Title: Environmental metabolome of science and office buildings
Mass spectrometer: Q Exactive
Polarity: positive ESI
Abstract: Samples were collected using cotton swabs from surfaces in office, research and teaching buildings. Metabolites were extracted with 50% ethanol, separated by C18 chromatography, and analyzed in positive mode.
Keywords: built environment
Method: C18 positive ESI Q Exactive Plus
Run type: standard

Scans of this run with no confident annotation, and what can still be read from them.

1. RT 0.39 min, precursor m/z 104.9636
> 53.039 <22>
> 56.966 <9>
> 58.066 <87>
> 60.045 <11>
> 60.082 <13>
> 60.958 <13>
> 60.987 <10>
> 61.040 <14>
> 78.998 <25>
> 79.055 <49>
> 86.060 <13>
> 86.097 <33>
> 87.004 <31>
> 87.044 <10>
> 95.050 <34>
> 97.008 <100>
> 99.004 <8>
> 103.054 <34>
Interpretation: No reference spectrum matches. No formula scored well.

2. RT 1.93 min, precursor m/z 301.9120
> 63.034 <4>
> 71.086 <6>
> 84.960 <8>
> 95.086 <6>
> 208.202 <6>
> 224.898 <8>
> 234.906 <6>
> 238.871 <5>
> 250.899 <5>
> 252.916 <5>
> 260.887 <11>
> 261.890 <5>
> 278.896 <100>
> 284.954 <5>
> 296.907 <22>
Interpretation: Reads as inorganic or metal-containing ion. Confidence 0.80.

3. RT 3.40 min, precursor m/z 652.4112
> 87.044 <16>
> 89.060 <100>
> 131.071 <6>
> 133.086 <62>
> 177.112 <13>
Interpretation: Likely HO-PEG14-OH, OCCOCCOCCOCCOCCOCCOCCOCCOCCOCCOCCOCCOCCOCCO (C28H58O15, [M+NH4]+). Confidence 0.86.
Possible structures for C28H58O15 [M+NH4]+ (probability): HO-PEG14-OH, OCCOCCOCCOCCOCCOCCOCCOCCOCCOCCOCCOCCOCCOCCO: 0.86; other: 0.14

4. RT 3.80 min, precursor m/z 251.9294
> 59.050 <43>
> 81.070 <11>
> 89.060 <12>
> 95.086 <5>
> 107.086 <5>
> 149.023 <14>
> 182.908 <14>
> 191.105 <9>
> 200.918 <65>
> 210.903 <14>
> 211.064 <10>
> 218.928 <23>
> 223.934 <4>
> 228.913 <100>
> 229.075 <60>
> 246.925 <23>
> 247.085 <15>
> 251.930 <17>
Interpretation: Reads as inorganic or metal-containing ion. Confidence 0.80.

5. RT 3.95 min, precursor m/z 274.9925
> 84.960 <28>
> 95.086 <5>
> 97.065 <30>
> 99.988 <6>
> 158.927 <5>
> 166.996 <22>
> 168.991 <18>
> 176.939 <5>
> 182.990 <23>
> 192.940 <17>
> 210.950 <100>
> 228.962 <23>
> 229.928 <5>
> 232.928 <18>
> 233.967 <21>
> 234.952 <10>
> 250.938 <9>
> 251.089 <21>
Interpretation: Reads as inorganic or metal-containing ion. Confidence 0.65.

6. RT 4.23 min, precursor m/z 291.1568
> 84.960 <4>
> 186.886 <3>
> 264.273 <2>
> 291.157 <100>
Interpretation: Best ion formula, uncertain: C15H24NaO4+. Another ion of the same compound would help confirm this.

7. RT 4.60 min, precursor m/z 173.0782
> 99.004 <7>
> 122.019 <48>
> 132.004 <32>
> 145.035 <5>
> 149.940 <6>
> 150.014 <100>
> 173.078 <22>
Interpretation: Best ion formula, uncertain: C6H14NaO4+. The call may need more than this one scan. Much of the strong signal is not assigned to this ion.

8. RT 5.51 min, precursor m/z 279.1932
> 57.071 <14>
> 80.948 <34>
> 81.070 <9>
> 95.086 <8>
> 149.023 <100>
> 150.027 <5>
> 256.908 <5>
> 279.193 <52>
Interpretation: Best ion formula, uncertain: C20H24N+. What was isolated is the M+1 isotope of that ion.

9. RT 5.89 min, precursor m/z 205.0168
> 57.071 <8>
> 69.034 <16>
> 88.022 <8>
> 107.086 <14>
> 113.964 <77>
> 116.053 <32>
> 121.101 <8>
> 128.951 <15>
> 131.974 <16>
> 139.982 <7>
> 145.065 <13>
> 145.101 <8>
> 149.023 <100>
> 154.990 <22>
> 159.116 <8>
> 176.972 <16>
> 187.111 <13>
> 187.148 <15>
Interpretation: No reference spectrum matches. No formula scored well. By mass alone: 69.034 C4H5O+.

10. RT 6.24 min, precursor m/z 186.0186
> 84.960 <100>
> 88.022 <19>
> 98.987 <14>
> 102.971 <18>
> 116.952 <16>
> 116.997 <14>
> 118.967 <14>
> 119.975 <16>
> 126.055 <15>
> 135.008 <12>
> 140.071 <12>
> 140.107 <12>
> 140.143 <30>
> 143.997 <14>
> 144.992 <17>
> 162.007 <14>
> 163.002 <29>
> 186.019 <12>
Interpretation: Reads as calcium adduct ion (CaC4H8N3O3+). Confidence 0.55.

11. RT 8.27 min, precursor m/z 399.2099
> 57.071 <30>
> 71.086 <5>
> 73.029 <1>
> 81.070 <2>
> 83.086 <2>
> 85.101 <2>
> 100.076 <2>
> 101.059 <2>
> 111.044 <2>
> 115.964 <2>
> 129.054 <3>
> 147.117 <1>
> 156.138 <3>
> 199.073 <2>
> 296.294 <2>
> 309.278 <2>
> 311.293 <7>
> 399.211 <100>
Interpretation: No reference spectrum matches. Candidate ion formulas, none certain: C17H32N2NaO7+, score 0.09. By mass alone: 156.138 C9H18NO+, 85.101 C6H13+, 83.086 C6H11+, 71.086 C5H11+, 57.071 C4H9+.

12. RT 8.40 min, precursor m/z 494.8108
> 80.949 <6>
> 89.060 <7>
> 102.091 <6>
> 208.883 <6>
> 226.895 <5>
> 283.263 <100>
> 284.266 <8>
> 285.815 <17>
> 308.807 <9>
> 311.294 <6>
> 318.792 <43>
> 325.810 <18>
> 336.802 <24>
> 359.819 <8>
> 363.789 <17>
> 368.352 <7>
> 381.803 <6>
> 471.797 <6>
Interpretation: Reads as inorganic or metal-containing ion. Confidence 0.80.

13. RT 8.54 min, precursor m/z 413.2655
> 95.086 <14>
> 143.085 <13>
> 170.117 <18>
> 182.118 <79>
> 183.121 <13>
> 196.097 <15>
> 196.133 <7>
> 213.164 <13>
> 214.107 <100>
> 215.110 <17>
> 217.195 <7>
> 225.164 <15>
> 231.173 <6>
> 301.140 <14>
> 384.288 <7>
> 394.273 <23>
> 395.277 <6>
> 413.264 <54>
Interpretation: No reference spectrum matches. No formula scored well. By mass alone: 143.085 C11H11+, 95.086 C7H11+.

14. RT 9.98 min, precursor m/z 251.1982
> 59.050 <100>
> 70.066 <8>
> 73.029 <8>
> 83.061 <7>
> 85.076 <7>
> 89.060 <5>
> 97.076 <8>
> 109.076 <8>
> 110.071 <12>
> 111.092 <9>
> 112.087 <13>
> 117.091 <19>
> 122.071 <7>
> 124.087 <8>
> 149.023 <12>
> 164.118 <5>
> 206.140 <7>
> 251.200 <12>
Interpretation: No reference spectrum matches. No formula scored well. By mass alone: 124.087 C6H10N3+, 117.091 C6H13O2+, 112.087 C5H10N3+, 110.071 C5H8N3+, 59.050 C3H7O+.

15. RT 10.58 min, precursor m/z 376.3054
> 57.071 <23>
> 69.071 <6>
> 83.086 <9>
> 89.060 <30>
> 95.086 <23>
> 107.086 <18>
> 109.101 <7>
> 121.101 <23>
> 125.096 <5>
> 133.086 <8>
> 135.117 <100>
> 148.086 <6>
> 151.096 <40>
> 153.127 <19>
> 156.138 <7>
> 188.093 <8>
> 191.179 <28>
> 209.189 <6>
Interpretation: Ion C20H42NO5+, likely [M+NH4]+ of C20H38O5; structure open. Confidence 0.85.
